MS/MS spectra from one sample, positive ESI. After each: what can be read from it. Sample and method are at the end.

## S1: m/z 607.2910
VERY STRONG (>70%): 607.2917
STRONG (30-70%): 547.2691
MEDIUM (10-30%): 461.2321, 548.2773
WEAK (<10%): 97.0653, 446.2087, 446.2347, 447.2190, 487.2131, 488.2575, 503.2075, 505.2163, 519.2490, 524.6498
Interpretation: Best ion formula, uncertain: C36H39N4O5+. This scan alone may not settle the call. RT = 21.2 min.
Peaks: 97.0653: C6H9O+; 446.2347: C31H30N2O+•; 461.2321: C30H29N4O+ (C6H10O4 lost); 487.2131: C31H27N4O2+ (C5H12O3 lost); 488.2575: C34H34NO2+ (C2H5N3O3 lost); 503.2075: C31H27N4O3+ (C5H12O2 lost); 505.2163: C35H27N3O+•; 547.2691: C34H35N4O3+ (C2H4O2 lost); 607.2917: C36H39N4O5+ precursor

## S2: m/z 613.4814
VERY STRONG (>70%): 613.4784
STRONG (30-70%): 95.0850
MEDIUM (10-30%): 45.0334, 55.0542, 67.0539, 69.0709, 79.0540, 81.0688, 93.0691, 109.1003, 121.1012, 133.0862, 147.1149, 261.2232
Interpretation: Best ion formula, uncertain: C39H65O5+. RT = 22.9 min

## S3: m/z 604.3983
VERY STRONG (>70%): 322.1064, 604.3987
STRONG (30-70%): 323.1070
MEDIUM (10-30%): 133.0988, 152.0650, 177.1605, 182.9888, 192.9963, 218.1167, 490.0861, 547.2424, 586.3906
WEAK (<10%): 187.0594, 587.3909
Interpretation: Mass differences fit H2O to 586.3906. Candidate ion formulas, none certain: C29H59NNaO10+ (70% of fragment height). RT = 22.8 min

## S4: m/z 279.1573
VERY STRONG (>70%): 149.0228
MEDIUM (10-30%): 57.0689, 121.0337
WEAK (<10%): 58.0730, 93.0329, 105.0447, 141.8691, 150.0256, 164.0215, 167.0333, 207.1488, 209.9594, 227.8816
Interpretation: Likely formula C16H22O4 ([M+H]+, ion C16H23O4+). Likely class: Benzene and substituted derivatives. This scan alone may not settle the call. RT = 20.5 min.
Chance of each structure for C16H22O4 [M+H]+: 0.22 Dibutyl phthalate, CCCCOC(=O)c1ccccc1C(=O)OCCCC; 0.08 Diisobutyl phthalate, CC(C)COC(=O)c1ccccc1C(=O)OCC(C)C; 0.04 Octyl hydrogen phthalate, CCCCCCCCOC(=O)c1ccccc1C(=O)O; 0.03 Butyl isobutyl phthalate, CCCCOC(=O)c1ccccc1C(=O)OCC(C)C; 0.63 other
Peaks: 57.0689: C4H9+; 93.0329: C6H5O+ (C10H18O3 lost); 149.0228: C8H5O3+ (C8H18O lost); 167.0333: C8H7O4+ (C8H16 lost)

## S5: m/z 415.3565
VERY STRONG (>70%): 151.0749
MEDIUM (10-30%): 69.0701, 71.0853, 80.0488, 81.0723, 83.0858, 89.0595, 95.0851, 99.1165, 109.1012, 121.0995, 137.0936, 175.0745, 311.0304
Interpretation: Best ion formula, uncertain: C28H47O2+. This scan alone may not settle the call. RT = 23.0 min.
Chance of each structure for C28H46O2 [M+H]+: 0.10 CC(=CCCC1(C)CCc2cc(O)c(C)c(C)c2O1)CCCC(C)CCCC(C)C; 0.10 dehydro-gamma-tocopherol, Cc1c(O)cc2c(c1C)OC(C)(CCCC(C)CCCC(C)CCCC(C)C)C=C2; 0.07 CC(C)=CCCC(C)CCCC(C)CCCC1(C)CCc2cc(O)c(C)c(C)c2O1; 0.05 CC(=CCCC1(C)CCc2c(C)c(O)cc(C)c2O1)CCCC(C)CCCC(C)C; 0.04 CC(=CCCC(C)CCCC1(C)CCc2c(C)c(O)cc(C)c2O1)CCCC(C)C; 0.64 other
Peaks: 69.0701: C5H9+; 71.0853: C5H11+; 83.0858: C6H11+; 95.0851: C7H11+; 99.1165: C7H15+; 109.1012: C8H13+; 151.0749: C9H11O2+; 175.0745: C11H11O2+

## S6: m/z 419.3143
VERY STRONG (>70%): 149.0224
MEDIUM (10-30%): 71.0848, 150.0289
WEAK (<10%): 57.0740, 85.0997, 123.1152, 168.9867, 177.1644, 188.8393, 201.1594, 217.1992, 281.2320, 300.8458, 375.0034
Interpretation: Likely formula C26H42O4 ([M+H]+, ion C26H43O4+). This scan alone may not settle the call. RT = 22.0 min.
Chance of each structure for C26H42O4 [M+H]+: 0.17 Diisononyl phthalate, CC(C)CCCCCCOC(=O)c1ccccc1C(=O)OCCCCCCC(C)C; 0.04 Octyl decyl phthalate, CCCCCCCCCCOC(=O)c1ccccc1C(=O)OCCCCCCCC; 0.04 bis(4,6-dimethylheptyl) benzene-1,2-dicarboxylate, CC(C)CC(C)CCCOC(=O)c1ccccc1C(=O)OCCCC(C)CC(C)C; 0.03 CCCCC(C)CCCOC(=O)c1ccccc1C(=O)OCCCCCCC(C)C; 0.72 other
Peaks: 71.0848: C5H11+; 149.0224: C8H5O3+

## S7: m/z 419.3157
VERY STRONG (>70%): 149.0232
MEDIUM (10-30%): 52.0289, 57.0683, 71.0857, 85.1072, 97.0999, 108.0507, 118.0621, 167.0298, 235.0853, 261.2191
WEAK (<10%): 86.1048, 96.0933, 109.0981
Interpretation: Best ion formula, uncertain: C26H43O4+. RT = 22.7 min.
Peaks: 71.0857: C5H11+; 149.0232: C8H5O3+; 261.2191: C18H29O+ (C8H14O3 lost)

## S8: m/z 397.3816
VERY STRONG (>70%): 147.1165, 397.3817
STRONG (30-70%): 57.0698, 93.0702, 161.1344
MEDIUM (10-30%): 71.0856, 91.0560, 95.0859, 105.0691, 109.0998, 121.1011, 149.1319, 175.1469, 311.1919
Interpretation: Ion formula C29H49+; adduct and structure open. RT = 23.0 min

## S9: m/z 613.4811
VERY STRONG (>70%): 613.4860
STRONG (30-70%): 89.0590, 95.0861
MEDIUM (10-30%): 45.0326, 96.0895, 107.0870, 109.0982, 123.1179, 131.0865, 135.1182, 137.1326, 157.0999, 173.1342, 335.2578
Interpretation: Fragments with one fitting formula: 157.0999 C12H13+, 137.1326 C10H17+, 95.0861 C7H11+, 89.0590 C4H9O2+, 45.0326 C2H5O+. Possible markers: 89.0590 (polyethylene glycol unit). RT = 23.0 min

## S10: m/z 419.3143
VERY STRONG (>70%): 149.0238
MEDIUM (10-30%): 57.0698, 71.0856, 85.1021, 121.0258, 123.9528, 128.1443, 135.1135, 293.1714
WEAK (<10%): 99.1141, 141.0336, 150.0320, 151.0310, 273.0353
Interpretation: Likely formula C26H42O4 ([M+H]+, ion C26H43O4+). RT = 22.6 min.
Chance of each structure for C26H42O4 [M+H]+: 0.13 Diisononyl phthalate, CC(C)CCCCCCOC(=O)c1ccccc1C(=O)OCCCCCCC(C)C; 0.04 Octyl decyl phthalate, CCCCCCCCCCOC(=O)c1ccccc1C(=O)OCCCCCCCC; 0.03 Dinonyl phthalate, CCCCCCCCCOC(=O)c1ccccc1C(=O)OCCCCCCCCC; 0.80 other
Peaks: 57.0698: C4H9+; 71.0856: C5H11+; 149.0238: C8H5O3+

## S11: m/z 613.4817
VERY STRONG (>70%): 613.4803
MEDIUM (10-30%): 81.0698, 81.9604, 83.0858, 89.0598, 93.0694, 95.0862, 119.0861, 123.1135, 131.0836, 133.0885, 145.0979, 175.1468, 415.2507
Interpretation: Best ion formula, uncertain: C39H65O5+. RT = 22.9 min

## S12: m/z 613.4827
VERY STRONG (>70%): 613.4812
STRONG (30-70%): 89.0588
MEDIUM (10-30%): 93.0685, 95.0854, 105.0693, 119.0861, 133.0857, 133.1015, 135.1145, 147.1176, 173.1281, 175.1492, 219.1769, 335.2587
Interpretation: Ion formula C39H65O5+; adduct and structure open. This scan alone may not settle the call. RT = 23.0 min

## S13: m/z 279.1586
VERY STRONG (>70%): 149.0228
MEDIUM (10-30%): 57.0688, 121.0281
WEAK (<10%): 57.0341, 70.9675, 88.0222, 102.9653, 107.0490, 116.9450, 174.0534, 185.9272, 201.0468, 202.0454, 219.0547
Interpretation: Likely formula C16H22O4 ([M+H]+, ion C16H23O4+). This scan alone may not settle the call. RT = 20.5 min.
Chance of each structure for C16H22O4 [M+H]+: 0.35 Dibutyl phthalate, CCCCOC(=O)c1ccccc1C(=O)OCCCC; 0.11 Diisobutyl phthalate, CC(C)COC(=O)c1ccccc1C(=O)OCC(C)C; 0.04 MEHP, CCCCC(CC)COC(=O)c1ccccc1C(=O)O; 0.03 Octyl hydrogen phthalate, CCCCCCCCOC(=O)c1ccccc1C(=O)O; 0.47 other
Peaks: 57.0688: C4H9+; 121.0281: C7H5O2+ (C9H18O2 lost); 149.0228: C8H5O3+ (C8H18O lost)

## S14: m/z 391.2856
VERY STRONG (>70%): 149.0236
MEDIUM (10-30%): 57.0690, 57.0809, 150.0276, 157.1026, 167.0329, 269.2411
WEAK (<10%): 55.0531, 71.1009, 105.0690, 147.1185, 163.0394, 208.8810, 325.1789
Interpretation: Fragments with one fitting formula: 105.0690 C8H9+, 57.0690 C4H9+. Candidate ion formulas, none certain: C21H43O4S+ (38% of fragment height). RT = 22.6 min

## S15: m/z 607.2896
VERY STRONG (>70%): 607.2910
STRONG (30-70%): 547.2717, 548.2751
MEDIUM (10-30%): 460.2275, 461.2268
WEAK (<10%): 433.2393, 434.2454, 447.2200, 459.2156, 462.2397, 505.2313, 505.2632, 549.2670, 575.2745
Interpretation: Best ion formula, uncertain: C36H39N4O5+. This scan alone may not settle the call. RT = 21.3 min.
Peaks: 434.2454: C31H32NO+ (C5H7N3O4 lost); 447.2200: C31H29NO2+•; 460.2275: C32H30NO2+ (C4H9N3O3 lost); 461.2268: C27H31N3O4+•; 547.2717: C34H35N4O3+ (C2H4O2 lost); 607.2910: C36H39N4O5+ precursor

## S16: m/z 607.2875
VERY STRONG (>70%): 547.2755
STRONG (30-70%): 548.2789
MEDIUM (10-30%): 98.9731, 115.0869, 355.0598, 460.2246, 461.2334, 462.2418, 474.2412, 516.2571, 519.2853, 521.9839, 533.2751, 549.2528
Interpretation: Best ion formula, uncertain: C36H39N4O5+. RT = 21.0 min

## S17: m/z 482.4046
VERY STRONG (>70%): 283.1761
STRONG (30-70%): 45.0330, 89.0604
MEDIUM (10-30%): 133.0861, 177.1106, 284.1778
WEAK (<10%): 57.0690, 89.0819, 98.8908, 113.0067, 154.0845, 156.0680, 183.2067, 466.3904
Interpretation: Likely formula C25H52O7 ([M+NH4]+, ion C25H56NO7+). This scan alone may not settle the call. RT = 23.1 min.
Chance of each structure for C25H52O7 [M+NH4]+: 0.25 CCCCCCCCCCCCCOCCOCCOCCOCCOCCOCCO; 0.05 CCCCCCCCCCCC(C)OCCOCCOCCOCCOCCOCCO (in silico); 0.70 other
Peaks: 45.0330: C2H5O+; 57.0690: C4H9+

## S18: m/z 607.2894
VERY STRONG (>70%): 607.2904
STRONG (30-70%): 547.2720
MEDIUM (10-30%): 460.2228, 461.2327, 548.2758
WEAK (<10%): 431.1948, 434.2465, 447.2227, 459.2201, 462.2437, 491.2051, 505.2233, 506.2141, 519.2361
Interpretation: Best ion formula, uncertain: C36H39N4O5+. Likely class: Tetrapyrroles and derivatives. RT = 21.6 min.
Chance of each structure for C36H38N4O5 [M+H]+: 0.19 C=CC1=C(C)c2cc3nc(c4c5[nH]c(cc6[nH]c(cc1n2)c(C)c6CC)c(C)c5C(=O)OC(=O)C4)C(CCCOC(C)=O)C3C; 0.12 C=Cc1c(C)c2cc3nc(c4c5[nH]c(cc6nc(cc1[nH]2)C(C)=C6CC)c(C)c5=C(O)C4C(=O)OC)C(CCC(=O)OC)C=3C; 0.69 other
Peaks: 431.1948: C26H27N2O4+ (C10H12N2O lost); 434.2465: C31H32NO+ (C5H7N3O4 lost); 459.2201: C32H29NO2+•; 460.2228: C27H30N3O4+ (C9H9NO lost); 461.2327: C30H29N4O+ (C6H10O4 lost); 462.2437: C32H32NO2+ (C4H7N3O3 lost); 491.2051: C30H27N4O3+ (C6H12O2 lost); 505.2233: C31H29N4O3+ (C5H10O2 lost); 519.2361: C32H31N4O3+ (C4H8O2 lost); 547.2720: C34H35N4O3+ (C2H4O2 lost); 607.2904: C36H39N4O5+ precursor

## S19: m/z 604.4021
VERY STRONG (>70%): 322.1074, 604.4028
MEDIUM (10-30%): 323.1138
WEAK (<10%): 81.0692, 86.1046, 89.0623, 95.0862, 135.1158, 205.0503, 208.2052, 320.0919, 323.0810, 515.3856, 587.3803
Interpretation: Fragments with one fitting formula: 135.1158 C10H15+, 81.0692 C6H9+. RT = 22.8 min

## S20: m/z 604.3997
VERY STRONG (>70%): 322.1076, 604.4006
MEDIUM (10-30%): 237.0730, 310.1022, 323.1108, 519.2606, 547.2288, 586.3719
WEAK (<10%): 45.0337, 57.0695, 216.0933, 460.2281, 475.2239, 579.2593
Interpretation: Fragments with one fitting formula: 57.0695 C4H9+, 45.0337 C2H5O+. RT = 22.9 min

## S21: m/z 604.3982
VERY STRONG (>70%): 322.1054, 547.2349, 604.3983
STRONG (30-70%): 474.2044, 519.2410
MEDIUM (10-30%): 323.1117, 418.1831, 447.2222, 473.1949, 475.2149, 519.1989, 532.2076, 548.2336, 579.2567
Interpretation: Unassigned. RT = 23.0 min

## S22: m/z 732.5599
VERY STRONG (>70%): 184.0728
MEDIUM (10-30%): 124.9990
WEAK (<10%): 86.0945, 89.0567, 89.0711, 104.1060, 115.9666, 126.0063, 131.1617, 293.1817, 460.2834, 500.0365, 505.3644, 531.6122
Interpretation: Likely formula C39H75N2O7P ([M+NH4]+, ion C39H79N3O7P+). RT = 21.6 min.
Peaks: 89.0711: C3H9N2O+; 104.1060: C5H14NO+; 124.9990: C2H6O4P+; 184.0728: C5H15NO4P+; 460.2834: C23H43NO6P+

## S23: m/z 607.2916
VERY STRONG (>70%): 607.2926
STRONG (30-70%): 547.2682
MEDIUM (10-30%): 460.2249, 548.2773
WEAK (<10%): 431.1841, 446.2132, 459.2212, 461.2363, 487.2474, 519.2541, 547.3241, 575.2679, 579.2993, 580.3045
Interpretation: Best ion formula, uncertain: C36H39N4O5+. This scan alone may not settle the call. RT = 21.4 min.
Peaks: 460.2249: C32H30NO2+ (C4H9N3O3 lost); 547.2682: C34H35N4O3+ (C2H4O2 lost); 607.2926: C36H39N4O5+ precursor

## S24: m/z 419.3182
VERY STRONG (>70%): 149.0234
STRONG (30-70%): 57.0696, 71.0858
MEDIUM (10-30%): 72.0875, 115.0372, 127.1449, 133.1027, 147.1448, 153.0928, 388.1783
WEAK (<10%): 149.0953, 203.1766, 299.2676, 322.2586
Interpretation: Fragments with one fitting formula: 71.0858 C5H11+, 57.0696 C4H9+. Candidate ion formulas, none certain: C23H47O4S+ (41% of fragment height). RT = 22.6 min

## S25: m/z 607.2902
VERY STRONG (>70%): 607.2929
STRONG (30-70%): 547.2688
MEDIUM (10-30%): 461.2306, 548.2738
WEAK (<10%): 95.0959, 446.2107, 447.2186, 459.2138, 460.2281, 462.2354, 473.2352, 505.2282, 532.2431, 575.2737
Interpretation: Best ion formula, uncertain: C36H39N4O5+. This scan alone may not settle the call. RT = 21.4 min.
Peaks: 446.2107: C31H28NO2+ (C5H11N3O3 lost); 459.2138: C29H31O5+ (C7H8N4 lost); 460.2281: C32H30NO2+ (C4H9N3O3 lost); 473.2352: C33H31NO2+•; 532.2431: C33H32N4O3+•; 547.2688: C34H35N4O3+ (C2H4O2 lost); 548.2738: C34H36N4O3+•; 607.2929: C36H39N4O5+ precursor

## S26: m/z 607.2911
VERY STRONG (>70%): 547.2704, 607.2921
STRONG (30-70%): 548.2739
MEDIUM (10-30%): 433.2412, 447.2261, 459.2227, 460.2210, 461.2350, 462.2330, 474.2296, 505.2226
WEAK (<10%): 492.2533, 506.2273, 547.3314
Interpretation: Best ion formula, uncertain: C36H39N4O5+. This scan alone may not settle the call. RT = 21.2 min.
Peaks: 447.2261: C27H31N2O4+ (C9H8N2O lost); 460.2210: C27H30N3O4+ (C9H9NO lost); 461.2350: C32H31NO2+•; 474.2296: C32H30N2O2+•; 492.2533: C33H34NO3+ (C3H5N3O2 lost); 505.2226: C31H29N4O3+ (C5H10O2 lost); 506.2273: C31H30N4O3+•; 547.2704: C34H35N4O3+ (C2H4O2 lost); 548.2739: C34H36N4O3+•; 607.2921: C36H39N4O5+ precursor

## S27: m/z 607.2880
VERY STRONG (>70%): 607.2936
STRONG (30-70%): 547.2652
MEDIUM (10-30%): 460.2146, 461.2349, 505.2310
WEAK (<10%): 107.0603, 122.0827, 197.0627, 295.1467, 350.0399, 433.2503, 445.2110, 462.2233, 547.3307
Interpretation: Ion formula C36H39N4O5+; adduct and structure open. This scan alone may not settle the call. RT = 20.8 min

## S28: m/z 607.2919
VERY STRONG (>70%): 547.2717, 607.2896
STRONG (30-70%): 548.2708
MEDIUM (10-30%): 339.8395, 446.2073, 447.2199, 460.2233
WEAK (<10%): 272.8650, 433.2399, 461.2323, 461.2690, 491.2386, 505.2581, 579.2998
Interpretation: Best ion formula, uncertain: C36H39N4O5+. This scan alone may not settle the call. RT = 21.8 min.
Peaks: 446.2073: C26H28N3O4+ (C10H11NO lost); 447.2199: C31H29NO2+•; 461.2323: C30H29N4O+ (C6H10O4 lost); 505.2581: C32H33N4O2+ (C4H6O3 lost); 547.2717: C34H35N4O3+ (C2H4O2 lost); 607.2896: C36H39N4O5+ precursor

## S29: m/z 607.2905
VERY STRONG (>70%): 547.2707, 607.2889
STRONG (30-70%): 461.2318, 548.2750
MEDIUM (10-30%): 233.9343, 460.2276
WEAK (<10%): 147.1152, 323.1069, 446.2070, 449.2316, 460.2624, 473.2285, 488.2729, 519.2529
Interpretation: Best ion formula, uncertain: C36H39N4O5+. This scan alone may not settle the call. RT = 21.8 min.
Peaks: 323.1069: C23H15O2+; 446.2070: C26H28N3O4+ (C10H11NO lost); 460.2276: C32H30NO2+ (C4H9N3O3 lost); 460.2624: C33H34NO+ (C3H5N3O4 lost); 461.2318: C30H29N4O+ (C6H10O4 lost); 473.2285: C30H33O5+ (C6H6N4 lost); 547.2707: C34H35N4O3+ (C2H4O2 lost); 607.2889: C36H39N4O5+ precursor

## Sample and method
Sample origin: Nepenthes x ventrata
Acquired on: Bruker Daltonics maXis series
Sample metadata: method: concentrated injection, positive mode; treatment: untreated (no prey); extract: polar (methanol buffer); material: pitcher tissue; time: 72 h
Data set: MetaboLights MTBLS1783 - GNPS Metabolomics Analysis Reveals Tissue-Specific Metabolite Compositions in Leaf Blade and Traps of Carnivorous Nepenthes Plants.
